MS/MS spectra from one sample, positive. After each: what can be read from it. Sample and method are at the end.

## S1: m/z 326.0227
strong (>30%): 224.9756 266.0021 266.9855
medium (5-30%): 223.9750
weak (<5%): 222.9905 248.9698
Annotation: Likely inorganic or metal-containing ion. Estimated probability 0.80. Retention time: 4877 s.

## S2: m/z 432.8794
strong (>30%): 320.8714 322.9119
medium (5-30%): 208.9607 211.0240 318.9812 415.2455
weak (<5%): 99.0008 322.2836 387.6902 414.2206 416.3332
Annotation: Likely inorganic or metal-containing ion. Estimated probability 0.80. Retention time: 4890 s.

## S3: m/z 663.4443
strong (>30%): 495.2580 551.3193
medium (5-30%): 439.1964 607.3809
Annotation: Candidate ion formulas, none certain: C38H63O9+, score 0.13. Losses from the precursor: C4H8 to 607.3809. Retention time: 4891 s.

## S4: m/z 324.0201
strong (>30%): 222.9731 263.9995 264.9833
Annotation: Candidate ion formulas, none certain: C9H10NO12+, score 0.74; C10H14NO7S2+, score 0.11. If right, neutral C9H9NO12, [M+H]+. Assuming C9H10NO12+: assigned ions: 264.9833 C7H5O11+, 263.9995 C7H6NO10+, 222.9731 C5H3O10+. Losses from the precursor: C2H4O2 to 263.9995. Retention time: 4907 s.

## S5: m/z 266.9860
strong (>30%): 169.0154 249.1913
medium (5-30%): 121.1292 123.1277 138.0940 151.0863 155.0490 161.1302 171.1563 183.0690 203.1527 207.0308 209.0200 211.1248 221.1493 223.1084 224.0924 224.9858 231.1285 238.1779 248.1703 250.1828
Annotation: Likely inorganic or metal-containing ion. A better scan would help confirm this. Estimated probability 0.78. Retention time: 4914 s.

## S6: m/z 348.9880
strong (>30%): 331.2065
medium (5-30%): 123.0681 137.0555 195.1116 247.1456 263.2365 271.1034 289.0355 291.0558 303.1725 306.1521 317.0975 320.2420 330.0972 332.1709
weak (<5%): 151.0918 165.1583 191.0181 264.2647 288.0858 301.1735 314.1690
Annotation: Likely inorganic or metal-containing ion. A better scan would help confirm this. Estimated probability 0.78. Retention time: 4927 s.

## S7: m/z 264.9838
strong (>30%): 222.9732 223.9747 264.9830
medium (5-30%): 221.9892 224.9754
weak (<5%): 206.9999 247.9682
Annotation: Likely inorganic or metal-containing ion. Estimated probability 0.80. Retention time: 4928 s.

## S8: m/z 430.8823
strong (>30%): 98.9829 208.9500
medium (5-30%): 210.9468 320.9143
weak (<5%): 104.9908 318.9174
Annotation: Likely inorganic or metal-containing ion. Estimated probability 0.80. Retention time: 4929 s.

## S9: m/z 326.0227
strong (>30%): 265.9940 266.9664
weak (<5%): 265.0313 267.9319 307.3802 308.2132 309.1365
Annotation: Likely inorganic or metal-containing ion. A better scan would help confirm this. Estimated probability 0.78. Retention time: 4938 s.

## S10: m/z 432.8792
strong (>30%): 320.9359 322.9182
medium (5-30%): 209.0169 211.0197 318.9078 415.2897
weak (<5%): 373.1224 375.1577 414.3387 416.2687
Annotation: Likely inorganic or metal-containing ion. A better scan would help confirm this. Estimated probability 0.76. Retention time: 4950 s.

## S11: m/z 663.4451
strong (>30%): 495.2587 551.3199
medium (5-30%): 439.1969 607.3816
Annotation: Candidate ion formulas, none certain: C38H63O9+, score 0.31. Losses from the precursor: C4H8 to 607.3816. Retention time: 4953 s.

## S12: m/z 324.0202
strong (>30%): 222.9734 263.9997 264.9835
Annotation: Candidate ion formulas, none certain: C10H14NO7S2+, score 0.18. Losses from the precursor: C2H4O2 to 263.9997. Retention time: 4969 s.

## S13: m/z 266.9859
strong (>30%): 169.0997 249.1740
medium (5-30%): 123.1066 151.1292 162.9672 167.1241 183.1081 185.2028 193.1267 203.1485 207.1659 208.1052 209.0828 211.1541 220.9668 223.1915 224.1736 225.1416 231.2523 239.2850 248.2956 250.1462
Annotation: Likely inorganic or metal-containing ion. A better scan would help confirm this. Estimated probability 0.78. Retention time: 4975 s.

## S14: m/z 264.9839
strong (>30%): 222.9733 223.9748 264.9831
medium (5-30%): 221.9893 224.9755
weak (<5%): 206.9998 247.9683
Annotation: Likely inorganic or metal-containing ion. Estimated probability 0.80. Retention time: 4989 s.

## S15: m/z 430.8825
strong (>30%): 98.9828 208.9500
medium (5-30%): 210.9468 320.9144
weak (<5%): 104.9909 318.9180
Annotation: Likely inorganic or metal-containing ion. Estimated probability 0.80. Retention time: 4992 s.

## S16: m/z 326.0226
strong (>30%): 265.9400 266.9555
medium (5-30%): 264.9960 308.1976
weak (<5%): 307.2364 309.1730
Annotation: Likely inorganic or metal-containing ion. A better scan would help confirm this. Estimated probability 0.78. Retention time: 5000 s.

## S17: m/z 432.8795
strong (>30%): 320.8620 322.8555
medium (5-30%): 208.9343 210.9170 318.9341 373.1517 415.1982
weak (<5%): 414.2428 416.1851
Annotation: Likely inorganic or metal-containing ion. A better scan would help confirm this. Estimated probability 0.74. Retention time: 5009 s.

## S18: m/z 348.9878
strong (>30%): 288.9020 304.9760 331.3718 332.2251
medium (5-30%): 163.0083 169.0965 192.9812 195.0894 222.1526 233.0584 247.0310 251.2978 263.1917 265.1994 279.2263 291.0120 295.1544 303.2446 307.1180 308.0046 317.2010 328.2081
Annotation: Likely inorganic or metal-containing ion. A better scan would help confirm this. Estimated probability 0.78. Retention time: 5011 s.

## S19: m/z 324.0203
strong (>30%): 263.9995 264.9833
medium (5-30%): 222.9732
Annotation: Candidate ion formulas, none certain: C9H10NO12+, score 0.69; C10H14NO7S2+, score 0.17. If right, neutral C9H9NO12, [M+H]+. Assuming C9H10NO12+: assigned ions: 264.9833 C7H5O11+, 263.9995 C7H6NO10+, 222.9732 C5H3O10+. Losses from the precursor: C2H4O2 to 263.9995. Retention time: 5031 s.

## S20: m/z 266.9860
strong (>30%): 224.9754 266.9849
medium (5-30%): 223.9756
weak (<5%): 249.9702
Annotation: Likely inorganic or metal-containing ion. Estimated probability 0.80. Retention time: 5036 s.

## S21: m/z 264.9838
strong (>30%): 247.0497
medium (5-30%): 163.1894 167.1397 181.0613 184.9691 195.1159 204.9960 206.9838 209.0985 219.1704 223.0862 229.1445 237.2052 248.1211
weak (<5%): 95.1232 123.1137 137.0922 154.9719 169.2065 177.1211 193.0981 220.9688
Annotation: Likely inorganic or metal-containing ion. A better scan would help confirm this. Estimated probability 0.78. Retention time: 5052 s.

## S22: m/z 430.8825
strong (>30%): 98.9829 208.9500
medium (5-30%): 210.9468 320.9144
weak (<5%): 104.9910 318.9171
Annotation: Likely inorganic or metal-containing ion. Estimated probability 0.80. Retention time: 5052 s.

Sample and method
Source: Homo sapiens
Acquired on: LTQ Orbitrap Velos
Preparation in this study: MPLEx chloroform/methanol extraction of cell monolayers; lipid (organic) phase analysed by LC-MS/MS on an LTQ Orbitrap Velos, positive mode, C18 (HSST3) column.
Sample: strain: Calu-3; extract: MPLEx chloroform/methanol, organic phase (lipids); material: cultured lung cells, lipid extract; method: lipidomics LC-MS/MS, positive mode, C18 column, LTQ Orbitrap Velos; time: 36 h; treatment: pandemic H1N1 influenza virus (Cal04)
Study: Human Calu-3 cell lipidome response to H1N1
Tags: omics, lipidomics, H7N9
Accession: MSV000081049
